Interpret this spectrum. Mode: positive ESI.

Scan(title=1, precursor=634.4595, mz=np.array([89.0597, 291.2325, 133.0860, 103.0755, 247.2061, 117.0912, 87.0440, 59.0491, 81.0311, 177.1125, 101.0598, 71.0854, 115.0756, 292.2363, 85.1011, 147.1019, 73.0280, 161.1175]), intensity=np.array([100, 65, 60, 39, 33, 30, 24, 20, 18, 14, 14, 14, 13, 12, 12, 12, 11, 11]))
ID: Fragment formulas: 291.2325 C19H31O2+, 247.2061 C17H27O+, 133.0860 C6H13O3+, 117.0912 C6H13O2+, 103.0755 C5H11O2+, 89.0597 C4H9O2+. [M+NH4]+ of C33H60O10, probably Nonoxynol-9, CCCCCCCCCc1ccc(OCCOCCOCCOCCOCCOCCOCCOCCOCCO)cc1. Eluted at 42.0 min.
Candidates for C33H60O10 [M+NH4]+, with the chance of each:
- Nonoxynol-9, CCCCCCCCCc1ccc(OCCOCCOCCOCCOCCOCCOCCOCCOCCO)cc1 (0.77)
- CCC(C)CCC(CC)c1ccc(OCCOCCOCCOCCOCCOCCOCCOCCOCCO)cc1 (0.06)
- CCC(C)CC(C)(CC)c1ccc(OCCOCCOCCOCCOCCOCCOCCOCCOCCO)cc1 (0.03)
- none of these (0.14)

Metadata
Sample origin: Nocardia
Instrument: maXis
Preparation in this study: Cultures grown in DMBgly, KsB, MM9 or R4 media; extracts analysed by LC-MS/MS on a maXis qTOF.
This injection: strain: IFM0406; medium: MM9
Data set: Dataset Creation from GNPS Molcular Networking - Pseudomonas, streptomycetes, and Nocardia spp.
